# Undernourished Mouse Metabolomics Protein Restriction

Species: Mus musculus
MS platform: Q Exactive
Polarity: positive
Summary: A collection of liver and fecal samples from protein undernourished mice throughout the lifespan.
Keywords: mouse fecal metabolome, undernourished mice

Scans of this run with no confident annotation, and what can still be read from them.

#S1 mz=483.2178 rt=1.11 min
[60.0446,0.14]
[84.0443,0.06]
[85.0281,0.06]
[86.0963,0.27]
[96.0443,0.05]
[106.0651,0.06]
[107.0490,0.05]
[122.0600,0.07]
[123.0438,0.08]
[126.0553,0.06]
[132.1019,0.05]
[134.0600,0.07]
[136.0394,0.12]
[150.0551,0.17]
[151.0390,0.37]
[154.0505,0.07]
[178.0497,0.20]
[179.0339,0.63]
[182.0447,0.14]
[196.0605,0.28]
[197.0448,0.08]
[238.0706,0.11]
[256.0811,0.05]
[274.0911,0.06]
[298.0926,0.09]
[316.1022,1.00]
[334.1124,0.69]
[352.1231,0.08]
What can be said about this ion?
Small ions: 154.0505 C7H8NO3+, 132.1019 C6H14NO2+, 126.0553 C6H8NO2+, 122.0600 C7H8NO+, 106.0651 C7H8N+, 96.0443 C5H6NO+, 86.0963 C5H12N+, 85.0281 C4H5O2+, 84.0443 C4H6NO+, 60.0446 C2H6NO+. Possible markers: 86.0963 (leucine or isoleucine immonium).

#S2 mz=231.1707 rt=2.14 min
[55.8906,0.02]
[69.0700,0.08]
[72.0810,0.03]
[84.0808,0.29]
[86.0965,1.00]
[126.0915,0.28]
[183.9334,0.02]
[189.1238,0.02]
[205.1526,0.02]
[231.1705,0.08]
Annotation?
Tentatively H-Ile-Val-OH, CCC(C)C(N)C(=O)NC(C(=O)O)C(C)C or a related isomer (C11H22N2O3, [M+H]+). Likely class: Carboxylic acids and derivatives.
Annotated peaks: 69.0700: C5H9+ | 84.0808: C5H10N+ | 86.0965: C5H12N+ | 126.0915: C7H12NO+ | 231.1705: C11H23N2O3+ (precursor)
Ranked candidates for C11H22N2O3 [M+H]+: H-Ile-Val-OH, CCC(C)C(N)C(=O)NC(C(=O)O)C(C)C, p=50% | Leucylvaline, CC(C)CC(N)C(=O)NC(C(=O)O)C(C)C, p=6% | not listed, p=44%

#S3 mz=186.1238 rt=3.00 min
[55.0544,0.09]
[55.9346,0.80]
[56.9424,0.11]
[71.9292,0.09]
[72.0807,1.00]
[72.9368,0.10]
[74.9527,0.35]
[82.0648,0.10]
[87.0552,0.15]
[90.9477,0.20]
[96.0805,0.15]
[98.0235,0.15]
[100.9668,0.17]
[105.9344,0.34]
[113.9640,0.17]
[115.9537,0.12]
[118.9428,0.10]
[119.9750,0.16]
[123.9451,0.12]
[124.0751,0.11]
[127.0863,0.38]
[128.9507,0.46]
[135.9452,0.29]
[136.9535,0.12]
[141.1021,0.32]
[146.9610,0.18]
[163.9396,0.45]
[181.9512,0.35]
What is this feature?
Best ion formula, uncertain: C8H16N3O2+. This scan alone may not settle the call. Some main peaks are unassigned, so the spectrum may be mixed.

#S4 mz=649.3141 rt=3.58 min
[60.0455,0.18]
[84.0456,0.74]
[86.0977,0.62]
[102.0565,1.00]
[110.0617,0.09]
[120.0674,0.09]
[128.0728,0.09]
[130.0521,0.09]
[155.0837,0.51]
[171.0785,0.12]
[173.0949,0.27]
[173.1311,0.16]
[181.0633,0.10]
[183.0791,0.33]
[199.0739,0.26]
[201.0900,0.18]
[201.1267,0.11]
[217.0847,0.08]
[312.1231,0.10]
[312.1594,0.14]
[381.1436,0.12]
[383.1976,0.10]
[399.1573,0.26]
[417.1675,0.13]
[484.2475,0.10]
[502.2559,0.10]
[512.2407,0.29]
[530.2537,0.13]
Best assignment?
Best ion formula, uncertain: C28H46N6NaO10+. This ion alone may not settle the call.
Annotated peaks: 171.0785: C10H12NaO+ | 173.0949: C10H11N3+• | 183.0791: C11H9N3+• | 201.0900: C13H13O2+ | 201.1267: C14H17O+ | 312.1594: C19H22NO3+ | 381.1436: C19H22N2NaO5+ | 502.2559: C26H36N3O7+ | 512.2407: C27H34N3O7+ | 530.2537: C21H39N4NaO10+•

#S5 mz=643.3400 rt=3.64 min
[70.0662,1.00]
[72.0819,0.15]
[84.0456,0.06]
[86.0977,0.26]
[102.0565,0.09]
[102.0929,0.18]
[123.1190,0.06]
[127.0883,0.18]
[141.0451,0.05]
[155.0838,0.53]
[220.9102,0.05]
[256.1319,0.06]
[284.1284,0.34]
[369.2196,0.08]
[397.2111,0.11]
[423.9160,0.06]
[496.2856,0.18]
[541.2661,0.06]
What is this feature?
Best ion formula, uncertain: C27H47N8O10+. This ion alone may not settle the call.

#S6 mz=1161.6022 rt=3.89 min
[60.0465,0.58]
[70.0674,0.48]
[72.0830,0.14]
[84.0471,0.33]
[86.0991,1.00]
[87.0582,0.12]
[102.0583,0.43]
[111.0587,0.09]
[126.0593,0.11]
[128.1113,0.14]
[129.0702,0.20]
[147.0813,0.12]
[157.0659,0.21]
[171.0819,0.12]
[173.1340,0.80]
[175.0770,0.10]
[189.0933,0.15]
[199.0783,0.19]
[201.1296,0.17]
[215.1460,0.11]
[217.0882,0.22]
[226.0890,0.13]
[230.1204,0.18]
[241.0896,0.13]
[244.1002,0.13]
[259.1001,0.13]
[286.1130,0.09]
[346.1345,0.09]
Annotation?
Small ions: 129.0702 C10H9+.

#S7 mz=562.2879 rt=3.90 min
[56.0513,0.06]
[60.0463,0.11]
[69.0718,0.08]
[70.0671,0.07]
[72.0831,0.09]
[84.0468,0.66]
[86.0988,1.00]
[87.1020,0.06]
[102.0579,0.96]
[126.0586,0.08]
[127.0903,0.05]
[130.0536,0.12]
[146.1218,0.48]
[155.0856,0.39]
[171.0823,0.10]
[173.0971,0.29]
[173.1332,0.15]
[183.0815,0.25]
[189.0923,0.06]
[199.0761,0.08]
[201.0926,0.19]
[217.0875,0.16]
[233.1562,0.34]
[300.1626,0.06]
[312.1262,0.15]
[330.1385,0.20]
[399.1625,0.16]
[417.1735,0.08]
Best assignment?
Small ions: 173.1332 C13H17+, 155.0856 C12H11+.

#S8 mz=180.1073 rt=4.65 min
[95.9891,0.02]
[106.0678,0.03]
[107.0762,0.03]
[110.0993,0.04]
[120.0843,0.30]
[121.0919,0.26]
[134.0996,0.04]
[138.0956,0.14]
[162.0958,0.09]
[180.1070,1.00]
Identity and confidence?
Neutral losses: H2O to 162.0958, C2H2O to 138.0956.

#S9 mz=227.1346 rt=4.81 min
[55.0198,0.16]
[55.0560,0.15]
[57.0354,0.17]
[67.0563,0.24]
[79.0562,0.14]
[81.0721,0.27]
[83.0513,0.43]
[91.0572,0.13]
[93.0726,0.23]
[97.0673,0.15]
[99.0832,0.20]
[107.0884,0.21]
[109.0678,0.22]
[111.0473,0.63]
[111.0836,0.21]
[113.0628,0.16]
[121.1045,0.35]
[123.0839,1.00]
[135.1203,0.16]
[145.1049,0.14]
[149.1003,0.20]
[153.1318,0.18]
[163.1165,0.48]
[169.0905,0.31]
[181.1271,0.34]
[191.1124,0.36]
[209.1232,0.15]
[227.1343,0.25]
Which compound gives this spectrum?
Neutral losses: H2O to 209.1232, 2 H2O to 191.1124.

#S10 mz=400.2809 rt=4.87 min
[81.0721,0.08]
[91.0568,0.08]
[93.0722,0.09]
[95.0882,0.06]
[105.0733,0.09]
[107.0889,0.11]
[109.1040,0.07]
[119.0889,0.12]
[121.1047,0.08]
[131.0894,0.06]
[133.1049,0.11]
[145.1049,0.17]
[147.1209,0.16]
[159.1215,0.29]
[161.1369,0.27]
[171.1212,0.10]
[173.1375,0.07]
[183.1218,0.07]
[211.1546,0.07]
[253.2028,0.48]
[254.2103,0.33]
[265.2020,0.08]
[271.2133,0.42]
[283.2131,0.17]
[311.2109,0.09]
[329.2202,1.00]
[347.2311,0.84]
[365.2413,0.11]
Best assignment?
Candidate ion formulas, none certain: C20H38N3O5+ (52% of fragment height).

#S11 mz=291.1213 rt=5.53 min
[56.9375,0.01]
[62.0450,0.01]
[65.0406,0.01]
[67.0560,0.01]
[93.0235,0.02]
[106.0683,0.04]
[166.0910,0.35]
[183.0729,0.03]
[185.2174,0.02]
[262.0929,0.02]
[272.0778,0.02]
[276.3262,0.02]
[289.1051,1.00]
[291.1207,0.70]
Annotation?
Best ion formula, uncertain: C16H19O5+. This scan alone may not settle the call.

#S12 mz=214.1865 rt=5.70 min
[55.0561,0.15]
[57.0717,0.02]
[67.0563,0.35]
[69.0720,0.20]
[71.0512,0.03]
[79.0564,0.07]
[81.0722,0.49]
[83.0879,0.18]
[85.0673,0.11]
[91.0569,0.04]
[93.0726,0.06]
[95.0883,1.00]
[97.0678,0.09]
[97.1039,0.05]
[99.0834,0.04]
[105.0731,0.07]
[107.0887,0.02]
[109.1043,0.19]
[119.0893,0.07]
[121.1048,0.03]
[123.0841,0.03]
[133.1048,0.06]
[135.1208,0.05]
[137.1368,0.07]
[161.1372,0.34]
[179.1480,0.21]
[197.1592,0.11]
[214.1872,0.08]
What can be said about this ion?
Neutral losses: NH3 to 197.1592, H2O + NH3 to 179.1480.

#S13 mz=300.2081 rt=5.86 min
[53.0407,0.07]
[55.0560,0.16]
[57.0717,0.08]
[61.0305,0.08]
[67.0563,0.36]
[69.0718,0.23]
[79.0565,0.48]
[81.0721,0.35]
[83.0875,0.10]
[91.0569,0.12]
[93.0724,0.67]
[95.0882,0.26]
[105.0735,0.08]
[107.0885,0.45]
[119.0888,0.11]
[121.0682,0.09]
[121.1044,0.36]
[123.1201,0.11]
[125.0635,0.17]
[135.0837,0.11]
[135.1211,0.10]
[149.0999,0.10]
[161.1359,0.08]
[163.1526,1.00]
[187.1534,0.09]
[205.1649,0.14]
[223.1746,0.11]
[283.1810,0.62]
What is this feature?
Neutral losses: NH3 to 283.1810.

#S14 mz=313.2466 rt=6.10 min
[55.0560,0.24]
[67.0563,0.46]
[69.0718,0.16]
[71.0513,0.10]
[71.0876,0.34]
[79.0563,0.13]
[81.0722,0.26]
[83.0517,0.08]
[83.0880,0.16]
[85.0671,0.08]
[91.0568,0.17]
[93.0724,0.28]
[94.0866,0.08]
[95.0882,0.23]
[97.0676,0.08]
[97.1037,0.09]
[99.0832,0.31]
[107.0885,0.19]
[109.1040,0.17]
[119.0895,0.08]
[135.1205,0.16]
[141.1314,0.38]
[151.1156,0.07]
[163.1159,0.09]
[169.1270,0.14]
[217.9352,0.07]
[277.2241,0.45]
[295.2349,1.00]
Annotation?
Neutral losses: H2O to 295.2349, 2 H2O to 277.2241.

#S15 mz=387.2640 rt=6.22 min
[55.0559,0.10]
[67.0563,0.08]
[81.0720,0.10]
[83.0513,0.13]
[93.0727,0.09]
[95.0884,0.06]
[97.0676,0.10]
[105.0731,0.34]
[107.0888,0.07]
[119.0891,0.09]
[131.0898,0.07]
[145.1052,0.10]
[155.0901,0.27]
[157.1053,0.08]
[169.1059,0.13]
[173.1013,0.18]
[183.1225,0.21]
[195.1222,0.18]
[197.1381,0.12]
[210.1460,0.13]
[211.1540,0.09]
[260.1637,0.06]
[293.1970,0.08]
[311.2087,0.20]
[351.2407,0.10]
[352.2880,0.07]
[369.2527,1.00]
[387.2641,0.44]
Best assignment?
Best ion formula, uncertain: C23H35N2O3+. Some main peaks are unassigned, so the spectrum may be mixed.

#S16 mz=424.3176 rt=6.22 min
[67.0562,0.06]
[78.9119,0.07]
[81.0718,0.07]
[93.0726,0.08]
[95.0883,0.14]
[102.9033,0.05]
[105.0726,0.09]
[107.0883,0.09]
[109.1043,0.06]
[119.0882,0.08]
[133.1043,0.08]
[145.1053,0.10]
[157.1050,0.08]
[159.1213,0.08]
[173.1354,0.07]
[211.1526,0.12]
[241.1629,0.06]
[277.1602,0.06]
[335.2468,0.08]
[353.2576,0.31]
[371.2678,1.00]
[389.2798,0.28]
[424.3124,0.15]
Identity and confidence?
Candidate ion formulas, none certain: C23H42N3O4+ (34% of fragment height). Neutral losses: H2O + NH3 to 389.2798.

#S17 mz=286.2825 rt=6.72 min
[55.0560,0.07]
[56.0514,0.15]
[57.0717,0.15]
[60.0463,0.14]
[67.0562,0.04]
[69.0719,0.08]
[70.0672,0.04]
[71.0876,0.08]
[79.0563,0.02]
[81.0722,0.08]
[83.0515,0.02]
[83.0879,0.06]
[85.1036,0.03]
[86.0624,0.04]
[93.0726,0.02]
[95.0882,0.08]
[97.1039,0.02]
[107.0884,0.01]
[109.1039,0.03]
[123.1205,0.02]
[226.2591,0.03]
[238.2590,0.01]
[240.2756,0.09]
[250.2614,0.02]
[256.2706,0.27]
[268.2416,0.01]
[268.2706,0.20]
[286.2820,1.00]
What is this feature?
Best ion formula, uncertain: C18H37O2+. The selected precursor is its M+1 isotope peak.

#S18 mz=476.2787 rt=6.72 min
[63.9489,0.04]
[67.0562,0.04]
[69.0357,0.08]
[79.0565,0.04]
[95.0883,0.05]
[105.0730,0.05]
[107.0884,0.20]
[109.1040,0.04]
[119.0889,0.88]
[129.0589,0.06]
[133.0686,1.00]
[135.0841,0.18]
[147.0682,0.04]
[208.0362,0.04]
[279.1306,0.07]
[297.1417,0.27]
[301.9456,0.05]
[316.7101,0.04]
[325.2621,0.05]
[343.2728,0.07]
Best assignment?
Candidate ion formulas, none certain: C22H42N3O6S+ (52% of fragment height).

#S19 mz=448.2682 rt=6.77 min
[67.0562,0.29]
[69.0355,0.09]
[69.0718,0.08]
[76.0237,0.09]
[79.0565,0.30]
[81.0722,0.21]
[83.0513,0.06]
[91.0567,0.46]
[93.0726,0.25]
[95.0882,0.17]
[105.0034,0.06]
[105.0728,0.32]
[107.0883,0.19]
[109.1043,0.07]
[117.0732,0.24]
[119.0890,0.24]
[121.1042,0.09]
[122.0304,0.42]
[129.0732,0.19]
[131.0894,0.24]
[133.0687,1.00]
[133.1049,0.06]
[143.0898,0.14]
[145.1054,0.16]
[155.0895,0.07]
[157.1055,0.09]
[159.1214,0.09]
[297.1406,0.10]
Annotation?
Best ion formula, uncertain: C25H38NO6+. This scan alone may not settle the call. Some main peaks are unassigned, so the spectrum may be mixed.
